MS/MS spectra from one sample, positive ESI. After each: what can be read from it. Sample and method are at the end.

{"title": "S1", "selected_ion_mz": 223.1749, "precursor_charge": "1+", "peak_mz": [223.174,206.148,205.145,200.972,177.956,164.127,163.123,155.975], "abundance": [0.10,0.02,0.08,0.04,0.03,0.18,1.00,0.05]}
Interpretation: Ion formula C11H20N5+; adduct and structure open. What was isolated is the M+1 isotope of that ion. (p = 0.95). Eluted at 1.8 min.

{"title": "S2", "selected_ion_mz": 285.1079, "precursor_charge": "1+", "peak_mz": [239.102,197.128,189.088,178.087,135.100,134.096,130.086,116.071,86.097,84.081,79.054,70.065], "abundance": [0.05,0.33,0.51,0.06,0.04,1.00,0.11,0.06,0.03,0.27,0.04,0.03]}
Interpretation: Small ions: 130.086 C6H12NO2+, 116.071 C5H10NO2+, 84.081 C5H10N+. Often a marker: 84.081 (lysine or pipecolate immonium); isomers are possible. Eluted at 1.9 min.

{"title": "S3", "selected_ion_mz": 400.2079, "precursor_charge": "1+", "peak_mz": [400.209,356.218,355.204,354.203,352.753,336.756,276.950,156.077,147.065,129.054,116.070,111.044,110.071,101.060,95.060,86.097,85.101,84.081,83.060,71.086,70.065,57.070], "abundance": [1.00,0.02,0.03,0.43,0.02,0.03,0.02,0.08,0.04,0.11,0.02,0.08,0.25,0.06,0.10,0.08,0.03,0.08,0.02,0.04,0.09,0.08], "ion": ["C18H30N3O7+ (precursor)","C17H30N3O5+ loss of CO2","","C17H28N3O5+ loss of CH2O2","","","","C6H10N3O2+","C6H11O4+","C6H9O3+","C5H10NO2+","C6H7O2+","C5H8N3+","C5H9O2+","C5H7N2+","C5H12N+","C6H13+","C5H10N+","C4H7N2+","C5H11+","C4H8N+","C4H9+"]}
Interpretation: Best ion formula, uncertain: C18H30N3O7+. This ion alone may not settle the call. (p = 0.67). Eluted at 1.9 min.

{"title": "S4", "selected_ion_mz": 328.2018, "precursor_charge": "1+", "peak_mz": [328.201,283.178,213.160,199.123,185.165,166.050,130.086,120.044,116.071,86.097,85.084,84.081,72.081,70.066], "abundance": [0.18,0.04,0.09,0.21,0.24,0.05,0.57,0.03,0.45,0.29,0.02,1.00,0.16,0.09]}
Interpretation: Formula candidates: C19H26N3O2+, score 0.63. If right, neutral C19H25N3O2, [M+H]+. Under C19H26N3O2+: fragment formulas: 213.160 C11H21N2O2+, 199.123 C13H15N2+, 185.165 C10H21N2O+, 130.086 C6H12NO2+, 116.071 C5H10NO2+, 86.097 C5H12N+, 84.081 C5H10N+, 72.081 C4H10N+, 70.066 C4H8N+. Eluted at 1.9 min.

{"title": "S5", "selected_ion_mz": 285.1450, "precursor_charge": "1+", "peak_mz": [285.146,197.129,190.091,189.088,134.096,130.086,116.071,84.081,79.054], "abundance": [0.11,0.05,0.03,1.00,0.15,0.02,0.02,0.06,0.06], "ion": ["C14H17N6O+ (precursor)","","","C8H9N6+ loss of C6H8O","C9H12N+ loss of C5H5N5O","","","C5H10N+","C6H7+"]}
Interpretation: Best ion formula, uncertain: C14H17N6O+. (p = 0.51). Eluted at 1.9 min.
Ranked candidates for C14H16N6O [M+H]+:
- Nc1nc(NC2C=C2)c2ncn(C3C=CC(CO)C3)c2n1 (in silico): 0.13
- other: 0.87

{"title": "S6", "selected_ion_mz": 325.1383, "precursor_charge": "1+", "peak_mz": [325.137,283.058,270.113,269.112,255.135,229.081,220.118,210.113,192.102,173.055,137.023,136.076,130.086,128.071,126.055,86.097,84.081,72.081,70.066], "abundance": [0.24,0.02,0.07,1.00,0.05,0.14,0.02,0.02,0.12,0.25,0.02,0.05,0.13,0.02,0.05,0.05,0.21,0.03,0.06], "ion": ["C14H18N6NaO2+ (precursor)","","","C11H14N6NaO+ loss of C3H4O","C13H15N6+ loss of CH3NaO2","C8H10N6NaO+ loss of C6H8O","","","C11H14NO2+ loss of C3H4N5Na","","","C8H10NO+ loss of C6H8N5NaO","C6H12NO2+ loss of C8H6N5Na","","C6H8NO2+ loss of C8H10N5Na","C5H12N+","C5H10N+","","C4H8N+"]}
Interpretation: C14H18N6NaO2+; most likely C14H18N6O2 as [M+Na]+. No structure assigned. This ion alone may not settle the call. (p = 0.72). Eluted at 1.9 min.

{"title": "S7", "selected_ion_mz": 214.1226, "precursor_charge": "1+", "peak_mz": [214.123,196.097,190.985,179.071,172.977,170.097,169.088,169.075,168.102,168.080,154.123,151.075,149.941,107.086,106.073,105.070,88.076,86.096,84.081,81.070,70.065,69.070], "abundance": [1.00,0.02,0.02,0.01,0.01,0.12,0.02,0.03,0.05,0.02,0.08,0.02,0.02,0.02,0.02,0.07,0.08,0.02,0.06,0.02,0.02,0.02], "ion": ["C14H16NO+ (precursor)","","","","","C12H12N+ loss of C2H4O","C12H11N+•","","","C12H10N+ loss of C2H6O","","","","C8H11+ loss of C6H5NO","","C8H9+ loss of C6H7NO","C4H10NO+ loss of C10H6","","C5H10N+ loss of C9H6O","C6H9+ loss of C8H7NO","C4H8N+ loss of C10H8O","C5H9+ loss of C9H7NO"]}
Interpretation: C14H16NO+; most likely C14H15NO as [M+H]+. No structure assigned. (p = 0.82). Eluted at 2.0 min.
Ranked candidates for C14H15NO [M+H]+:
- 2-(N-phenylanilino)ethanol, OCCN(c1ccccc1)c1ccccc1: 0.12
- C=CN(CCO)c1ccc2ccccc2c1 (in silico): 0.05
- other: 0.83

{"title": "S8", "selected_ion_mz": 341.0992, "precursor_charge": "1+", "peak_mz": [341.100,314.107,313.104,296.093,295.124,295.093,269.115,267.098,194.067,177.064,176.057,166.072,129.102,120.044,116.071,108.056,98.097,86.096,84.081,72.081,70.065], "abundance": [0.31,0.11,1.00,0.02,0.02,0.34,0.03,0.02,0.05,0.06,0.42,0.02,0.02,0.19,0.03,0.03,0.09,0.06,0.11,0.08,0.08], "ion": ["C15H13N6O4+ (precursor)","","C14H13N6O3+ loss of CO","","","C14H11N6O2+ loss of CH2O2","","","C7H8N5O2+ loss of C8H5NO2","","C7H6N5O+ loss of C8H7NO3","","","C7H6NO+","","","","","","",""]}
Interpretation: C15H13N6O4+; most likely C15H12N6O4 as [M+H]+. No structure assigned. Class: Pteridines and derivatives. (p = 0.76). Eluted at 2.0 min.
Ranked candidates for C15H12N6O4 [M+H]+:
- Nc1nc2ncc(CN(C=O)c3ccc(C(=O)O)cc3)nc2c(=O)[nH]1: 0.44
- Nc1nc2ncc(CNc3ccc(C(=O)C(=O)O)cc3)nc2c(=O)[nH]1: 0.12
- Nc1nc2ncc(CNc3ccc(C(=O)OC=O)cc3)nc2c(=O)[nH]1 (in silico): 0.03
- other: 0.41

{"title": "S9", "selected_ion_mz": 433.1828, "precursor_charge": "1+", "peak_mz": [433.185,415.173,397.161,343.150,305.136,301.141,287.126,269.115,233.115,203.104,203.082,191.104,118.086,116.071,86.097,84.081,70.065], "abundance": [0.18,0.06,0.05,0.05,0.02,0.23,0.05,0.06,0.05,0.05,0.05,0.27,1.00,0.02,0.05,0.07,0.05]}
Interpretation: Mass differences fit C5H8O4 to 301.141. Small ions: 118.086 C5H12NO2+, 86.097 C5H12N+, 84.081 C5H10N+. Eluted at 2.0 min.

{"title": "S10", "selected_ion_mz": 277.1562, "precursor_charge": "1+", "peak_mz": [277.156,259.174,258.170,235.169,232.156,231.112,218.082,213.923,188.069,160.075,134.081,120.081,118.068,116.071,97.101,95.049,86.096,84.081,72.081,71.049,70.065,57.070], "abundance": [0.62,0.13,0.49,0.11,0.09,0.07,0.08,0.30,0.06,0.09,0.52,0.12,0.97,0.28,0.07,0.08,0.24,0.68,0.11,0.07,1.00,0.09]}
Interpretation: Small ions: 134.081 C5H12NO3+, 120.081 C8H10N+, 116.071 C5H10NO2+, 97.101 C7H13+, 95.049 C6H7O+, 86.096 C5H12N+, 84.081 C5H10N+, 72.081 C4H10N+, 71.049 C4H7O+, 70.065 C4H8N+, 57.070 C4H9+. Often a marker: 86.096 (leucine or isoleucine immonium), 84.081 (lysine or pipecolate immonium), 70.065 (proline immonium); isomers are possible. Eluted at 2.0 min.

{"title": "S11", "selected_ion_mz": 310.1465, "precursor_charge": "1+", "peak_mz": [310.146,293.114,275.092,248.055,225.077,220.061,202.050,197.090,158.081,146.027,136.039,130.086,112.076,105.000,100.022,98.097,86.990,86.097,84.081,72.081,70.065], "abundance": [1.00,0.01,0.01,0.04,0.01,0.01,0.02,0.04,0.10,0.58,0.01,0.02,0.04,0.03,0.11,0.02,0.01,0.04,0.12,0.03,0.03], "ion": ["C16H24NO3S+ (precursor)","","","","","","","","C7H12NO3+ loss of C9H12S","C5H8NO2S+ loss of C11H16O","","C6H12NO2+ loss of C10H12OS","C6H10NO+ loss of C10H14O2S","C3H5O2S+","C4H6NS+","C6H12N+","","C5H12N+","C5H10N+","C4H10N+","C4H8N+"]}
Interpretation: Best ion formula, uncertain: C16H24NO3S+. (p = 0.59). Eluted at 2.0 min.
Ranked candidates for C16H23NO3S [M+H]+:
- CCC(C)(C)c1ccc(OCC2NC(C(=O)O)CS2)cc1: 0.15
- Cc1ccc(C(C)(C)C)c(OCC2NC(C(=O)O)CS2)c1: 0.04
- other: 0.81

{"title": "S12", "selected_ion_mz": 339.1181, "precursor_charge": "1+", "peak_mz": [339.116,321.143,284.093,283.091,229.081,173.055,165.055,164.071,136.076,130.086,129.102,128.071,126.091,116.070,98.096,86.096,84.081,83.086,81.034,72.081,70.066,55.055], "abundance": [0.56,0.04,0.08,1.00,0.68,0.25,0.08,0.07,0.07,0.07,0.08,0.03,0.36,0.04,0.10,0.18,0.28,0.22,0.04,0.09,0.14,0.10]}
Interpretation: Formula candidates: C15H19N2O7+, score 0.63. If right, neutral C15H18N2O7, [M+H]+. Under C15H19N2O7+: peaks explained: 283.091 C12H15N2O6+, 229.081 C9H13N2O5+, 173.055 C6H9N2O4+, 165.055 C9H9O3+, 164.071 C9H10NO2+, 136.076 C8H10NO+, 130.086 C6H12NO2+, 129.102 C6H13N2O+, 126.091 C7H12NO+, 116.070 C5H10NO2+, 98.096 C6H12N+, 86.096 C5H12N+, 84.081 C5H10N+, 83.086 C6H11+, 72.081 C4H10N+, 70.066 C4H8N+, 55.055 C4H7+. Eluted at 2.0 min.

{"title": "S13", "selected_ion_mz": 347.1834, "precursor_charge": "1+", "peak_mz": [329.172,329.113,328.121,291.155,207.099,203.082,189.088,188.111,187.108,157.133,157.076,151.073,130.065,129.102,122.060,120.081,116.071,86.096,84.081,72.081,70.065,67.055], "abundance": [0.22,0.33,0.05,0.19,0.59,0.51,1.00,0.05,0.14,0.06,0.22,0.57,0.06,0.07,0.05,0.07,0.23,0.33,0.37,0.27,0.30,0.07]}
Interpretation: Mass differences fit H2O to 329.172. Small ions: 157.076 C10H9N2+, 130.065 C9H8N+, 129.102 C6H13N2O+, 120.081 C8H10N+, 116.071 C5H10NO2+, 86.096 C5H12N+, 84.081 C5H10N+, 72.081 C4H10N+, 70.065 C4H8N+, 67.055 C5H7+. Often a marker: 86.096 (leucine or isoleucine immonium), 84.081 (lysine or pipecolate immonium), 70.065 (proline immonium); isomers are possible. Formula candidates: C16H23N6O3+, score 0.25. Eluted at 2.1 min.

{"title": "S14", "selected_ion_mz": 264.1332, "precursor_charge": "1+", "peak_mz": [264.135,136.096,135.092,122.071,121.084,120.081,117.074,116.071,86.097,84.081,70.065], "abundance": [0.61,0.04,1.00,0.08,0.08,0.43,0.05,0.53,0.04,0.14,0.15], "ion": ["C13H18N3O3+ (precursor)","","C8H11N2+ loss of C5H7NO3","C6H8N3+ loss of C7H10O3","","C8H10N+ loss of C5H8N2O3","","C5H10NO2+ loss of C8H8N2O","","C5H10N+ loss of C8H8N2O3","C4H8N+ loss of C9H10N2O3"]}
Interpretation: Best ion formula, uncertain: C13H18N3O3+. (p = 0.59). Eluted at 2.1 min.

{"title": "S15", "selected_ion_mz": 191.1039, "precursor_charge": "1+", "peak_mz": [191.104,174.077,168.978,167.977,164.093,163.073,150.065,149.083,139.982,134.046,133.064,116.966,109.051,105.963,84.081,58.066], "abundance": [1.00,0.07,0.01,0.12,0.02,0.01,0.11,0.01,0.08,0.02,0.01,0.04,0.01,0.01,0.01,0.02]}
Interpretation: C8H11N6+; most likely C8H10N6 as [M+H]+. No structure assigned. Eluted at 2.1 min.

{"title": "S16", "selected_ion_mz": 372.2585, "precursor_charge": "1+", "peak_mz": [354.135,327.201,327.166,217.155,191.104,177.112,157.098,148.060,133.086,130.086,129.102,116.071,103.039,102.055,89.060,87.044,86.097,84.081,84.044,81.034,72.081,70.065], "abundance": [0.07,0.75,0.05,0.06,0.66,0.31,0.06,0.08,0.84,0.15,0.24,0.20,0.25,0.14,1.00,0.12,0.50,0.47,0.20,0.07,0.53,0.41], "ion": ["","C14H31O8+ loss of C2H7N","","","","C8H17O4+ loss of C8H21NO4","","","C6H13O3+","","","","C4H7O3+","","C4H9O2+","C4H7O2+","","","","C5H5O+","",""]}
Interpretation: Ion formula C16H38NO8+; adduct and structure open. A better scan would help confirm this. (p = 0.91). Eluted at 2.2 min.

{"title": "S17", "selected_ion_mz": 336.2274, "precursor_charge": "1+", "peak_mz": [336.228,266.187,265.130,217.155,202.097,200.128,154.123,144.102,137.107,130.086,129.102,123.092,121.065,116.071,102.091,88.076,86.097,85.065,84.081,71.050,70.065,67.055], "abundance": [1.00,0.02,0.03,0.06,0.03,0.06,0.04,0.02,0.12,0.46,0.04,0.03,0.04,0.02,0.04,0.04,0.07,0.04,0.41,0.03,0.04,0.02], "ion": ["C18H30N3O3+ (precursor)","","","C10H21N2O3+ loss of C8H9N","","C10H18NO3+ loss of C8H12N2","C9H16NO+ loss of C9H14N2O2","C7H14NO2+ loss of C11H16N2O","C8H13N2+ loss of C10H17NO3","C6H12NO2+","C6H13N2O+","C7H11N2+","C8H9O+","C5H10NO2+","C5H12NO+","C4H10NO+","C5H12N+","C5H9O+","C5H10N+","C4H7O+","C4H8N+","C5H7+"]}
Interpretation: Best ion formula, uncertain: C18H30N3O3+. This ion alone may not settle the call. (p = 0.79). Eluted at 2.2 min.

{"title": "S18", "selected_ion_mz": 317.1130, "precursor_charge": "1+", "peak_mz": [317.112,300.104,299.102,271.108,261.110,253.097,237.102,225.100,224.095,213.102,207.100,206.084,196.095,195.092,189.088,160.076,158.118,151.073,86.097,84.081,72.081,70.065], "abundance": [0.88,0.09,1.00,0.05,0.05,0.04,0.17,0.03,0.15,0.07,0.11,0.12,0.04,0.54,0.36,0.05,0.06,0.06,0.05,0.06,0.04,0.04], "ion": ["C16H17N2O5+ (precursor)","","C16H15N2O4+ loss of H2O","C15H15N2O3+ loss of CH2O2","","C15H13N2O2+ loss of CH2O2 + H2O","C15H13N2O+ loss of CH4O4","","C14H12N2O+•","C13H13N2O+ loss of C3H4O4","","C14H10N2+•","","C13H11N2+ loss of C3H6O5","","C10H10NO+ loss of C6H7NO4","","","","C5H10N+","","C4H8N+"]}
Interpretation: C16H17N2O5+; most likely C16H16N2O5 as [M+H]+. No structure assigned. (p = 0.73). Eluted at 2.3 min.
Ranked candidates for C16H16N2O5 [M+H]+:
- O=C(O)C(O)C(O)CC(O)c1nccc2c1[nH]c1ccccc12 (in silico): 0.15
- other: 0.85

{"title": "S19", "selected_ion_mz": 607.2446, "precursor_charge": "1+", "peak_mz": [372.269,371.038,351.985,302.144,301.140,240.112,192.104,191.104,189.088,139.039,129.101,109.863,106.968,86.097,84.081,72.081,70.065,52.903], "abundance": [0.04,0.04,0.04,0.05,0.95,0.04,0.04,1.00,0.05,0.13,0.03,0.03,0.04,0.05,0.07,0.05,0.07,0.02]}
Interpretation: Small ions: 139.039 C7H7O3+, 84.081 C5H10N+, 70.065 C4H8N+. Eluted at 2.3 min.

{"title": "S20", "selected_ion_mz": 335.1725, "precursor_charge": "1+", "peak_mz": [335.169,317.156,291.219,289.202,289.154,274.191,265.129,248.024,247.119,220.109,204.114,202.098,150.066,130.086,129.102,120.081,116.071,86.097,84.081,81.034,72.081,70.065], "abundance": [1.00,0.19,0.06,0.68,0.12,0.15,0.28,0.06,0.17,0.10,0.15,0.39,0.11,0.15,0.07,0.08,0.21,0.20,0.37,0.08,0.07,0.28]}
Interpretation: Small ions: 130.086 C6H12NO2+, 129.102 C6H13N2O+, 120.081 C8H10N+, 116.071 C5H10NO2+, 86.097 C5H12N+, 84.081 C5H10N+, 81.034 C5H5O+, 72.081 C4H10N+, 70.065 C4H8N+. Often a marker: 86.097 (leucine or isoleucine immonium), 84.081 (lysine or pipecolate immonium), 70.065 (proline immonium); isomers are possible. Eluted at 2.3 min.

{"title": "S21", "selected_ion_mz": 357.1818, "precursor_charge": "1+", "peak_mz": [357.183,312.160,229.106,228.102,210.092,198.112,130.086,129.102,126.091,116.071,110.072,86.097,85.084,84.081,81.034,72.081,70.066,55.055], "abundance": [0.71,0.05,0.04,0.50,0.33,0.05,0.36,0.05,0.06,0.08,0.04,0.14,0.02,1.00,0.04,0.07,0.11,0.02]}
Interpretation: Small ions: 130.086 C6H12NO2+, 126.091 C7H12NO+, 116.071 C5H10NO2+, 86.097 C5H12N+, 84.081 C5H10N+, 72.081 C4H10N+, 70.066 C4H8N+. Often a marker: 84.081 (lysine or pipecolate immonium); isomers are possible. Formula candidates: C20H25N2O4+, score 0.20. Eluted at 2.3 min.

{"title": "S22", "selected_ion_mz": 308.1961, "precursor_charge": "1+", "peak_mz": [308.196,264.207,249.159,238.155,231.149,220.145,194.165,193.134,192.150,177.139,175.123,130.086,121.076,116.071,114.055,109.076,96.044,86.097,84.081,72.081,71.049,70.066], "abundance": [1.00,0.03,0.02,0.28,0.02,0.02,0.04,0.17,0.08,0.05,0.14,0.03,0.02,0.07,0.02,0.10,0.03,0.07,0.14,0.01,0.03,0.06], "ion": ["C16H26N3O3+ (precursor)","C15H26N3O+ loss of CO2","C14H21N2O2+ loss of C2H5NO","C12H20N3O2+ loss of C4H6O","C14H19N2O+ loss of C2H7NO2","C12H18N3O+ loss of C4H8O2","C11H20N3+ loss of C5H6O3","C11H17N2O+ loss of C5H9NO2","C11H18N3+ loss of C5H8O3","C11H17N2+ loss of C5H9NO3","C11H15N2+ loss of C5H11NO3","C6H12NO2+ loss of C10H14N2O","C7H9N2+ loss of C9H17NO3","C5H10NO2+ loss of C11H16N2O","C5H8NO2+ loss of C11H18N2O","C6H9N2+ loss of C10H17NO3","C5H6NO+","C5H12N+","C5H10N+","C4H10N+","C4H7O+","C4H8N+"]}
Interpretation: Best ion formula, uncertain: C16H26N3O3+. This spectrum alone may not be enough to confirm it. (p = 0.64). Eluted at 2.4 min.

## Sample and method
Source: Homo sapiens
Mass spectrometer: Q Exactive
Run details: method: C18 RP UHPLC positive, Q Exactive; treatment: stored dry (no buffer); material: stool
Data set: Neurogerm Core buffer-stored samples.
Tags: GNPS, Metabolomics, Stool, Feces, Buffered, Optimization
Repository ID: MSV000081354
